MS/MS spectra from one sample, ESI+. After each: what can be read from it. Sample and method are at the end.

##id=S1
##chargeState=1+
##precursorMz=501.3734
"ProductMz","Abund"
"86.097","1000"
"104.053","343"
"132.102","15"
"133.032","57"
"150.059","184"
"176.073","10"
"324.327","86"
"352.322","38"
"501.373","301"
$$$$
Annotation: Tentative composition C27H53N2O4S+. Class: Carboxylic acids and derivatives. (p = 0.83). Eluted at 5.7 min.
Peak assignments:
86.097 C5H12N+
104.053 C4H10NS+
133.032 C5H9O2S+
150.059 C5H12NO2S+
324.327 C21H42NO+
501.373 C27H53N2O4S+ precursor

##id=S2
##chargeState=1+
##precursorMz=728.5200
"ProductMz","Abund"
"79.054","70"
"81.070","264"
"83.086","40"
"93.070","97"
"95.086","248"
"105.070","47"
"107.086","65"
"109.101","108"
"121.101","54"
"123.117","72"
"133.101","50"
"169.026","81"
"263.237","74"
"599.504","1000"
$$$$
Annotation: [M+NH4]+ of C40H71O8P; probably CCCCCC=CCC=CCCCCCCCC(=O)OCC(COP(=O)(O)OC)OC(=O)CCCCCCCC=CCC=CCCCCC or a near isomer. Class: Glycerophospholipids. (p = 0.74). Eluted at 5.6 min.
Chance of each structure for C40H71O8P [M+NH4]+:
CCCCCC=CCC=CCCCCCCCC(=O)OCC(COP(=O)(O)OC)OC(=O)CCCCCCCC=CCC=CCCCCC, p=74%
CCC=CCC=CCC=CCCCCCCCCCC(=O)OC(COC(=O)CCCCCCCC=CCCCCCC)COP(=O)(O)OC, p=3%
other, p=23%
Peak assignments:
79.054 C6H7+
81.070 C6H9+
93.070 C7H9+
95.086 C7H11+
105.070 C8H9+
107.086 C8H11+
109.101 C8H13+
121.101 C9H13+
123.117 C9H15+
133.101 C10H13+
169.026 C4H10O5P+
263.237 C18H31O+
599.504 C39H67O4+

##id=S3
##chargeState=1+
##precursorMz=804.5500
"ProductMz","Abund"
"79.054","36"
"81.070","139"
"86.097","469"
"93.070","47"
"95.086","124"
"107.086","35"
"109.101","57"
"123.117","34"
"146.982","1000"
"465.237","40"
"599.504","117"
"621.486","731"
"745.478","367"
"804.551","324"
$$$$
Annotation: A weak lead: PC 36:4, C44H80NO8P, [M+Na]+. (p = 0.59). Eluted at 5.4 min.
Peak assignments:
81.070 C6H9+
86.097 C5H12N+
93.070 C7H9+
95.086 C7H11+
109.101 C8H13+
146.982 C2H5NaO4P+
745.478 C41H71NaO8P+ (C3H9N lost)
804.551 C44H80NNaO8P+ precursor

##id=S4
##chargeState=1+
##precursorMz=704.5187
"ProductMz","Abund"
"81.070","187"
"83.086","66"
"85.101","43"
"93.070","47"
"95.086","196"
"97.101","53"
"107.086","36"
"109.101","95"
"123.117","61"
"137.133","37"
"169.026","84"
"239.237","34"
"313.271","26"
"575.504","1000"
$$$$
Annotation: Tentatively CCCCCC=CCC=CCCCCCCCC(=O)OC(COC(=O)CCCCCCCCCCCCCCC)COP(=O)(O)OC or a related isomer (C38H71O8P, [M+NH4]+). Class: Glycerophospholipids. (p = 0.55). Eluted at 5.3 min.
Chance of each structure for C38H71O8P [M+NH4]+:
CCCCCC=CCC=CCCCCCCCC(=O)OC(COC(=O)CCCCCCCCCCCCCCC)COP(=O)(O)OC, p=55%
CCCCCC=CCC=CCCCCCCCC(=O)OCC(COP(=O)(O)OC)OC(=O)CCCCCCCCCCCCCCC (in silico), p=4%
CCCCCC=CCCCCCCCC(=O)OCC(COP(=O)(O)OC)OC(=O)CCCCCCCC=CCCCCCCCCC, p=3%
other, p=38%
Peak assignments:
81.070 C6H9+
83.086 C6H11+
85.101 C6H13+
93.070 C7H9+
95.086 C7H11+
97.101 C7H13+
109.101 C8H13+
123.117 C9H15+
169.026 C4H10O5P+
575.504 C37H67O4+

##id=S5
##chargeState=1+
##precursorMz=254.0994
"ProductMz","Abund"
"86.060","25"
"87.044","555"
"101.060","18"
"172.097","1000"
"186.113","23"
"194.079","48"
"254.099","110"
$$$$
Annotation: [M+Na]+ of C10H17NO5; best candidate, uncertain: 2-[acetyl(2-acetyloxyethyl)amino]ethyl acetate, CC(=O)OCCN(CCOC(C)=O)C(C)=O. (p = 0.65). Eluted at 5.8 min.
Chance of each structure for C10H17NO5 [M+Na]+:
2-[acetyl(2-acetyloxyethyl)amino]ethyl acetate, CC(=O)OCCN(CCOC(C)=O)C(C)=O, p=65%
other, p=35%
Peak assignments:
87.044 C4H7O2+
172.097 C8H14NO3+ (C2H3NaO2 lost)
194.079 C8H13NNaO3+ (C2H4O2 lost)
254.099 C10H17NNaO5+ precursor

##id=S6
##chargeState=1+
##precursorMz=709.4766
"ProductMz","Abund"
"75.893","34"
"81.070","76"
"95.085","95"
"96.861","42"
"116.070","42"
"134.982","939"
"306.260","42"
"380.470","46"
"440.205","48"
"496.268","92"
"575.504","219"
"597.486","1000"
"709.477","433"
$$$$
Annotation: Ion C38H71NaO8P+, likely [M+Na]+ of C38H71O8P; structure open. Class: Glycerophospholipids. (p = 0.97). Eluted at 5.9 min.
Chance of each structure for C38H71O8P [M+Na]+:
CCCCCC=CCC=CCCCCCCCC(=O)OC(COC(=O)CCCCCCCCCCCCCCC)COP(=O)(O)OC, p=30%
CCCCCC=CCC=CCCCCCCCC(=O)OCC(COP(=O)(O)OC)OC(=O)CCCCCCCCCCCCCCC (in silico), p=5%
CCCCCCC=CCC=CCCCCCCCC(=O)OC(COC(=O)CCCCCCCCCCCCCC)COP(=O)(O)OC, p=4%
CCCCCC=CCC=CCCCCCCCCCC(=O)OC(COC(=O)CCCCCCCCCCCCC)COP(=O)(O)OC, p=3%
other, p=58%
Peak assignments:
81.070 C6H9+
95.085 C7H11+
134.982 CH5NaO4P+
709.477 C38H71NaO8P+ precursor

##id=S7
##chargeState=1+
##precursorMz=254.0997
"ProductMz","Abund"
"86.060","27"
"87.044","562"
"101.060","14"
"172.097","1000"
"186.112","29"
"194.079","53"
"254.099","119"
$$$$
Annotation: [M+Na]+ of C10H17NO5; best candidate, uncertain: 2-[acetyl(2-acetyloxyethyl)amino]ethyl acetate, CC(=O)OCCN(CCOC(C)=O)C(C)=O. (p = 0.65). Eluted at 5.9 min.
Chance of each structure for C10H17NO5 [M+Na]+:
2-[acetyl(2-acetyloxyethyl)amino]ethyl acetate, CC(=O)OCCN(CCOC(C)=O)C(C)=O, p=65%
other, p=35%
Peak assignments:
87.044 C4H7O2+
172.097 C8H14NO3+ (C2H3NaO2 lost)
194.079 C8H13NNaO3+ (C2H4O2 lost)
254.099 C10H17NNaO5+ precursor

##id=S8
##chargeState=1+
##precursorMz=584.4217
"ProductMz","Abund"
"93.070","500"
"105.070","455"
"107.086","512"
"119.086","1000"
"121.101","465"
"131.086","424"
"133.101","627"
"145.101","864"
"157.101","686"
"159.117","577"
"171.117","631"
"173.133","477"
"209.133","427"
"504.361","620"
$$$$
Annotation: Fragments with one fitting formula: 173.133 C13H17+, 171.117 C13H15+, 159.117 C12H15+, 157.101 C12H13+, 145.101 C11H13+, 133.101 C10H13+, 131.086 C10H11+, 121.101 C9H13+, 119.086 C9H11+, 107.086 C8H11+, 105.070 C8H9+, 93.070 C7H9+. Eluted at 5.8 min.

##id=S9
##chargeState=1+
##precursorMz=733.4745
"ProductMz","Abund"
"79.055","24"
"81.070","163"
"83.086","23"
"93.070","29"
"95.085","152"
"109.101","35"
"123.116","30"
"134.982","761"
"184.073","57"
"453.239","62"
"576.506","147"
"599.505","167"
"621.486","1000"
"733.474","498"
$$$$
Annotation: Tentative composition C40H71NaO8P+. (p = 0.76). Eluted at 5.7 min.
Peak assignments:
81.070 C6H9+
95.085 C7H11+
134.982 CH5NaO4P+
733.474 C40H71NaO8P+ precursor

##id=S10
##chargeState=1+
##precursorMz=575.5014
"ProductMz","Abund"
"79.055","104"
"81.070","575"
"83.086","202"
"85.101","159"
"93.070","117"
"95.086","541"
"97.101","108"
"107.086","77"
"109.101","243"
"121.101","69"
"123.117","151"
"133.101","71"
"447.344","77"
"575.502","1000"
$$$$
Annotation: Tentative formulas, best first: C37H67O4+ (96% of fragment height). If C37H67O4+: fragment formulas: 133.101 C10H13+, 123.117 C9H15+, 121.101 C9H13+, 109.101 C8H13+, 107.086 C8H11+, 97.101 C7H13+, 95.086 C7H11+, 93.070 C7H9+, 85.101 C6H13+, 83.086 C6H11+, 81.070 C6H9+, 79.055 C6H7+. Eluted at 5.5 min.

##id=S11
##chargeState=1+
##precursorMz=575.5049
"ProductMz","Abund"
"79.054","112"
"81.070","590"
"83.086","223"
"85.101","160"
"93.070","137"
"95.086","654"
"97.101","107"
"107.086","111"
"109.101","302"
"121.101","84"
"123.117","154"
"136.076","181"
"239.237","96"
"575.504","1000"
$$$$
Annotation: Ion C37H67O4+, likely [M+H-H2O]+ of C37H68O5; structure open. Class: Glycerolipids. (p = 0.92). Eluted at 5.4 min.
Peak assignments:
79.054 C6H7+
81.070 C6H9+
83.086 C6H11+
85.101 C6H13+
93.070 C7H9+
95.086 C7H11+
97.101 C7H13+
107.086 C8H11+
109.101 C8H13+
121.101 C9H13+
123.117 C9H15+
239.237 C16H31O+
575.504 C37H67O4+ precursor

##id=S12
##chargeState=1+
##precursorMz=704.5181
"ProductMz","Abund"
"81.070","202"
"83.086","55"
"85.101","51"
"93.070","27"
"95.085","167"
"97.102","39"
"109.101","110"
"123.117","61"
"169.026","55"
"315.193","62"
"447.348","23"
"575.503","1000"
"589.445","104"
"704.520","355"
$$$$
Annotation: Tentatively CCCCCC=CCC=CCCCCCCCC(=O)OC(COC(=O)CCCCCCCCCCCCCCC)COP(=O)(O)OC or a related isomer (C38H71O8P, [M+NH4]+). Class: Glycerophospholipids. (p = 0.55). Eluted at 6.0 min.
Chance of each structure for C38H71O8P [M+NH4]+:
CCCCCC=CCC=CCCCCCCCC(=O)OC(COC(=O)CCCCCCCCCCCCCCC)COP(=O)(O)OC, p=55%
CCCCCC=CCC=CCCCCCCCC(=O)OCC(COP(=O)(O)OC)OC(=O)CCCCCCCCCCCCCCC (in silico), p=4%
CCCCCC=CCCCCCCCC(=O)OCC(COP(=O)(O)OC)OC(=O)CCCCCCCC=CCCCCCCCCC, p=3%
other, p=38%
Peak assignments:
81.070 C6H9+
83.086 C6H11+
85.101 C6H13+
95.085 C7H11+
109.101 C8H13+
123.117 C9H15+
169.026 C4H10O5P+
315.193 C13H32O6P+
575.503 C37H67O4+
704.520 C38H75NO8P+ precursor

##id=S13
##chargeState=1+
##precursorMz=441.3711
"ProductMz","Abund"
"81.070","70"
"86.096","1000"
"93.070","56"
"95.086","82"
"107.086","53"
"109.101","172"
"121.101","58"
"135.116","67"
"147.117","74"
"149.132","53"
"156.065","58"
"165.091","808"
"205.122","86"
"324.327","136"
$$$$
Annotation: Fragments with one fitting formula: 149.132 C11H17+, 147.117 C11H15+, 135.116 C10H15+, 121.101 C9H13+, 109.101 C8H13+, 107.086 C8H11+, 95.086 C7H11+, 93.070 C7H9+, 86.096 C5H12N+, 81.070 C6H9+. Tentative formulas, best first: C25H49N2O4+ (96% of fragment height). Eluted at 5.7 min.

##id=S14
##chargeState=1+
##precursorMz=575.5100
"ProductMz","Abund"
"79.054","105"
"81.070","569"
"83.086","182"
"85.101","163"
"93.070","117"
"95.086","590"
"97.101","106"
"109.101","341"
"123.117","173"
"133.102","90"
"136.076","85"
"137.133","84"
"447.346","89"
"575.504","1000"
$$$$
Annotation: Fragments with one fitting formula: 137.133 C10H17+, 133.102 C10H13+, 123.117 C9H15+, 109.101 C8H13+, 97.101 C7H13+, 95.086 C7H11+, 93.070 C7H9+, 85.101 C6H13+, 83.086 C6H11+, 81.070 C6H9+, 79.054 C6H7+. Eluted at 5.2 min.

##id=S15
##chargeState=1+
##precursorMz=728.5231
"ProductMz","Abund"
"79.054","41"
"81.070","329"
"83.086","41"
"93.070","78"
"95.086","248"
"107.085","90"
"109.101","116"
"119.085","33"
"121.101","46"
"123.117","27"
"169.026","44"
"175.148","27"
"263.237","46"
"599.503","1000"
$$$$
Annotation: [M+NH4]+ of C40H71O8P; probably CCCCCC=CCC=CCCCCCCCC(=O)OCC(COP(=O)(O)OC)OC(=O)CCCCCCCC=CCC=CCCCCC or a near isomer. Class: Glycerophospholipids. (p = 0.73). Eluted at 5.7 min.
Chance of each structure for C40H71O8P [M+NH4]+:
CCCCCC=CCC=CCCCCCCCC(=O)OCC(COP(=O)(O)OC)OC(=O)CCCCCCCC=CCC=CCCCCC, p=73%
CCC=CCC=CCC=CCCCCCCCCCC(=O)OC(COC(=O)CCCCCCCC=CCCCCCC)COP(=O)(O)OC, p=3%
other, p=24%
Peak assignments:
79.054 C6H7+
81.070 C6H9+
83.086 C6H11+
93.070 C7H9+
95.086 C7H11+
107.085 C8H11+
109.101 C8H13+
121.101 C9H13+
169.026 C4H10O5P+
263.237 C18H31O+
599.503 C39H67O4+

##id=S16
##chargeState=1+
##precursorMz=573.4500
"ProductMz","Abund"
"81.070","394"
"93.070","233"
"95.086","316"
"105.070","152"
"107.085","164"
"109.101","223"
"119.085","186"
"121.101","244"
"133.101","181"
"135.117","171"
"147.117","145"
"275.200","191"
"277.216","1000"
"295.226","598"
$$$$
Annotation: Tentative composition C36H61O5+. Eluted at 5.8 min.
Peak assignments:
81.070 C6H9+
93.070 C7H9+
95.086 C7H11+
105.070 C8H9+
107.085 C8H11+
109.101 C8H13+
119.085 C9H11+
121.101 C9H13+
133.101 C10H13+
135.117 C10H15+
147.117 C11H15+
275.200 C18H27O2+
277.216 C18H29O2+
295.226 C18H31O3+

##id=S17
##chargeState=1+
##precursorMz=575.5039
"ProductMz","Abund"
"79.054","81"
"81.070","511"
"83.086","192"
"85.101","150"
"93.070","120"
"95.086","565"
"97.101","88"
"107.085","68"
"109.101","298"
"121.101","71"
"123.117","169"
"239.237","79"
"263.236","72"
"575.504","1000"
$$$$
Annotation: Tentative formulas, best first: C37H67O4+ (100% of fragment height). If C37H67O4+: peaks explained: 263.236 C18H31O+, 239.237 C16H31O+, 123.117 C9H15+, 121.101 C9H13+, 109.101 C8H13+, 107.085 C8H11+, 97.101 C7H13+, 95.086 C7H11+, 93.070 C7H9+, 85.101 C6H13+, 83.086 C6H11+, 81.070 C6H9+, 79.054 C6H7+. Eluted at 5.2 min.

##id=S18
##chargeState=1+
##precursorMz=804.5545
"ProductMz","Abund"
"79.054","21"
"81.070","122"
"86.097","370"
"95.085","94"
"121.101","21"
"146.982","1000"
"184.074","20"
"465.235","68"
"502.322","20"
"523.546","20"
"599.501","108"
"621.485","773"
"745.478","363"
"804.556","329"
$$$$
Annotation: Ion C44H80NNaO8P+, likely [M+Na]+ of C44H80NO8P; structure open. Class: Glycerophospholipids. A better scan would help confirm this. (p = 0.89). Eluted at 5.7 min.
Peak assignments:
81.070 C6H9+
86.097 C5H12N+
95.085 C7H11+
146.982 C2H5NaO4P+
745.478 C41H71NaO8P+ (C3H9N lost)
804.556 C44H80NNaO8P+ precursor

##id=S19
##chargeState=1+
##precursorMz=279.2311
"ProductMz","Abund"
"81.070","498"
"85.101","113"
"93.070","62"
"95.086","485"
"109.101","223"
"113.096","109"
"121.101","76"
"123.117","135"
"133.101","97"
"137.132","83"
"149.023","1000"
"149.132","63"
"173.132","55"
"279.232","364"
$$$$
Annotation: Ion formula C18H31O2+; adduct and structure open. Class: Fatty Acyls. (p = 1.00). Eluted at 5.5 min.
Peak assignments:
81.070 C6H9+
85.101 C6H13+
93.070 C7H9+
95.086 C7H11+
109.101 C8H13+
113.096 C7H13O+
121.101 C9H13+
123.117 C9H15+
133.101 C10H13+
137.132 C10H17+
149.132 C11H17+
279.232 C18H31O2+ precursor

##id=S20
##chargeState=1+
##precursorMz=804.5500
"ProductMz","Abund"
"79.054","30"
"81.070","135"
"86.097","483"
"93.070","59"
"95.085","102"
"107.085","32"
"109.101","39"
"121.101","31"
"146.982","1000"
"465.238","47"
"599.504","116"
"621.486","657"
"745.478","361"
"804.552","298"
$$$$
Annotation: A weak lead: PC 36:4, C44H80NO8P, [M+Na]+. (p = 0.59). Eluted at 5.4 min.
Peak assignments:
81.070 C6H9+
86.097 C5H12N+
93.070 C7H9+
95.085 C7H11+
146.982 C2H5NaO4P+
745.478 C41H71NaO8P+ (C3H9N lost)
804.552 C44H80NNaO8P+ precursor

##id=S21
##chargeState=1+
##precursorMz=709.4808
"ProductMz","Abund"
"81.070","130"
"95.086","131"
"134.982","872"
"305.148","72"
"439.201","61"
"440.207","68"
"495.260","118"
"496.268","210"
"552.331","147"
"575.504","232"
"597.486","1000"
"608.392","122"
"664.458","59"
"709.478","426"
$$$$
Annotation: Ion formula C38H71NaO8P+; adduct and structure open. Eluted at 5.7 min.

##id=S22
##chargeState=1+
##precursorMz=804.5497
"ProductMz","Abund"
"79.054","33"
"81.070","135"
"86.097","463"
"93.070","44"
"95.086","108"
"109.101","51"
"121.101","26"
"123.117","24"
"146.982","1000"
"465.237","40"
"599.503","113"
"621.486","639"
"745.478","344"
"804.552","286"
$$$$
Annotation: A weak lead: PC 36:4, C44H80NO8P, [M+Na]+. (p = 0.59). Eluted at 5.5 min.
Peak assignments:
81.070 C6H9+
86.097 C5H12N+
93.070 C7H9+
95.086 C7H11+
109.101 C8H13+
146.982 C2H5NaO4P+
465.237 C23H39NaO6P+
745.478 C41H71NaO8P+ (C3H9N lost)
804.552 C44H80NNaO8P+ precursor

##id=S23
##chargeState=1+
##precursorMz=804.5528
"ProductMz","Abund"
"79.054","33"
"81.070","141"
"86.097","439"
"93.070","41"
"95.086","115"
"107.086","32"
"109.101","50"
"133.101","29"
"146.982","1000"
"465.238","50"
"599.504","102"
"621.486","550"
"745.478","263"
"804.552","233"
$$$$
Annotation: A weak lead: PC 36:4, C44H80NO8P, [M+Na]+. (p = 0.60). Eluted at 5.5 min.
Peak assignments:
81.070 C6H9+
86.097 C5H12N+
93.070 C7H9+
95.086 C7H11+
109.101 C8H13+
146.982 C2H5NaO4P+
745.478 C41H71NaO8P+ (C3H9N lost)
804.552 C44H80NNaO8P+ precursor

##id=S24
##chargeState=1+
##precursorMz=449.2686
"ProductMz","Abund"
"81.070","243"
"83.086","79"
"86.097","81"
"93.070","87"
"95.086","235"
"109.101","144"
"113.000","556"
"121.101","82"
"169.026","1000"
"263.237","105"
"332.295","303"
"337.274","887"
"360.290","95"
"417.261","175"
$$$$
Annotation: Tentatively CCCCCC=CCC=CCCCCCCCC(=O)OCC(O)COP(=O)(O)OC or a related isomer (C22H41O7P, [M+H]+). Class: Glycerophospholipids. A better scan would help confirm this. (p = 0.52). Eluted at 5.4 min.
Chance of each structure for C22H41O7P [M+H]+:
CCCCCC=CCC=CCCCCCCCC(=O)OCC(O)COP(=O)(O)OC, p=36%
CCCCCC=CCC=CCCCCCCCC(=O)OC(CO)COP(=O)(O)OC (in silico), p=4%
other, p=60%
Peak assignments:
81.070 C6H9+
83.086 C6H11+
93.070 C7H9+
95.086 C7H11+
109.101 C8H13+
113.000 CH6O4P+
121.101 C9H13+
169.026 C4H10O5P+
263.237 C18H31O+
337.274 C21H37O3+

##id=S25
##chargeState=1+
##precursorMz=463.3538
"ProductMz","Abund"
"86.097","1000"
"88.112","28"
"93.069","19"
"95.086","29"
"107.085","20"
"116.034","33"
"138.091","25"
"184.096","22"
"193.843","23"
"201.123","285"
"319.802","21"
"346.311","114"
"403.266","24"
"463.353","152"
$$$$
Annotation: Tentative formulas, best first: C27H47N2O4+ (82% of fragment height). If right, neutral C27H46N2O4, [M+H]+. If C27H47N2O4+: assigned ions: 346.311 C23H40NO+, 201.123 C9H17N2O3+, 86.097 C5H12N+. Eluted at 5.5 min.

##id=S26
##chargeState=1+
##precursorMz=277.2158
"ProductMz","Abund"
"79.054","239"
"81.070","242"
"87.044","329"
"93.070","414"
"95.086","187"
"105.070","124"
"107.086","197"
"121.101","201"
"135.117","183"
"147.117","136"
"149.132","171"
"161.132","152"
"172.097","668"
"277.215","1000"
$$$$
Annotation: Ion formula C18H29O2+; adduct and structure open. (p = 1.00). Eluted at 5.3 min.
Peak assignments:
79.054 C6H7+
81.070 C6H9+
87.044 C4H7O2+
93.070 C7H9+
95.086 C7H11+
105.070 C8H9+
107.086 C8H11+
121.101 C9H13+
135.117 C10H15+
147.117 C11H15+
149.132 C11H17+
161.132 C12H17+
277.215 C18H29O2+ precursor

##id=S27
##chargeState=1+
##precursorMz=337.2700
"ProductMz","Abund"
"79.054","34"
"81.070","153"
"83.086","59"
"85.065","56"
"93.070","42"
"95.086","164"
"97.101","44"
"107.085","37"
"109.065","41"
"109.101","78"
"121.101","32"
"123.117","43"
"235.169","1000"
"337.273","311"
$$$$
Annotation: Fragments with one fitting formula: 109.101 C8H13+, 95.086 C7H11+, 83.086 C6H11+, 81.070 C6H9+. Eluted at 5.4 min.

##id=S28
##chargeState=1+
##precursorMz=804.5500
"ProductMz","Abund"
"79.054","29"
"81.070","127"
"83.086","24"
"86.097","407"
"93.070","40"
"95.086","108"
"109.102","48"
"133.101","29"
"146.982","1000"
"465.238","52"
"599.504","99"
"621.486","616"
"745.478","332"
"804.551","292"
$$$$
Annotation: A weak lead: PC 36:4, C44H80NO8P, [M+Na]+. (p = 0.59). Eluted at 5.6 min.
Peak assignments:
81.070 C6H9+
86.097 C5H12N+
93.070 C7H9+
95.086 C7H11+
109.102 C8H13+
146.982 C2H5NaO4P+
745.478 C41H71NaO8P+ (C3H9N lost)
804.551 C44H80NNaO8P+ precursor

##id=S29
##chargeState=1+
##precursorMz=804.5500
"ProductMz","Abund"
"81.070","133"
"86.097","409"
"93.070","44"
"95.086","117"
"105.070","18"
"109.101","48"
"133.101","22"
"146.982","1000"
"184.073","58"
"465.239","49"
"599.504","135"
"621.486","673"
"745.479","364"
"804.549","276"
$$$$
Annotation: A weak lead: PC 36:4, C44H80NO8P, [M+Na]+. (p = 0.59). Eluted at 5.3 min.
Peak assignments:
81.070 C6H9+
86.097 C5H12N+
93.070 C7H9+
95.086 C7H11+
109.101 C8H13+
146.982 C2H5NaO4P+
745.479 C41H71NaO8P+ (C3H9N lost)
804.549 C44H80NNaO8P+ precursor

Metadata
Sample origin: Zea mays, Bacillus subtilis
Acquired on: Q-Exactive
Preparation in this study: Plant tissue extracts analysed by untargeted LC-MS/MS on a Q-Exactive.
Time: time point T2
Material: seed
Project: Corn Time Laps II
Tags: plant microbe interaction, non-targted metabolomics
